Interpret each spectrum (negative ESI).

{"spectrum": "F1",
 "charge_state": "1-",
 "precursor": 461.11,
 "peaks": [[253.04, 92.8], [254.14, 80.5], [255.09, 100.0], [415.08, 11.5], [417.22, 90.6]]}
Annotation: Best ion formula, uncertain: C22H21O11-. A better scan would help confirm this. Retention 41.6 min. Energy setting: 35.

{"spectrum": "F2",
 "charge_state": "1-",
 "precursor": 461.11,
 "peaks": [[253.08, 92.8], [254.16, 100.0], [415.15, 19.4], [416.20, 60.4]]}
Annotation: Best ion formula, uncertain: C22H21O11-. A better scan would help confirm this. Retention 41.8 min. Energy setting: 35.

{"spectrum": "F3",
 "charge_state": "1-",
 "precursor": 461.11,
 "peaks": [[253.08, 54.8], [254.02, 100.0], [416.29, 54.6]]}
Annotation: Best ion formula, uncertain: C22H21O11-. A better scan would help confirm this. Retention 41.8 min. Energy setting: 35.

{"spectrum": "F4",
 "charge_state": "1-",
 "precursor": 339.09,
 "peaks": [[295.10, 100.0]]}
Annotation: Best ion formula, uncertain: C19H15O6-. Retention 42.5 min. Energy setting: 35.

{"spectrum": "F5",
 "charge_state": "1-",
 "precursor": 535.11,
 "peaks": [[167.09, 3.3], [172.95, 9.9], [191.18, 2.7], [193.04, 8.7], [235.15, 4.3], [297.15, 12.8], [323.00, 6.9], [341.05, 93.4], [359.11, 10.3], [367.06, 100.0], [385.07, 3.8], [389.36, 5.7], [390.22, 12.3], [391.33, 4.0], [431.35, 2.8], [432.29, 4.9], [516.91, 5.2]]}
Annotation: Best ion formula, uncertain: C24H23O14-. Retention 42.8 min. Energy setting: 35.

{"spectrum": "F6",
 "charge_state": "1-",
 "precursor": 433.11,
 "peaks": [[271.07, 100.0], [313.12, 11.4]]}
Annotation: Best ion formula, uncertain: C21H21O10-. Retention 43.0 min. Energy setting: 35.

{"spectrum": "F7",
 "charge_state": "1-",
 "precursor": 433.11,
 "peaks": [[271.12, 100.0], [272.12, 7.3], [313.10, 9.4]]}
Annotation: Best ion formula, uncertain: C21H21O10-. A better scan would help confirm this. Retention 43.1 min. Energy setting: 35.

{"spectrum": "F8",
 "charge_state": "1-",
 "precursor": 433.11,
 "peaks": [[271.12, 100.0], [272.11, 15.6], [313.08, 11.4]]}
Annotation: Best ion formula, uncertain: C21H21O10-. A better scan would help confirm this. Retention 43.1 min. Energy setting: 35.

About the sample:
Listed for the study as a whole: food metagenome, blank sample
Instrument: LTQ-FT (Thermo Fisher Scientific)
This injection: organism: food metagenome; food: Tofu
Title: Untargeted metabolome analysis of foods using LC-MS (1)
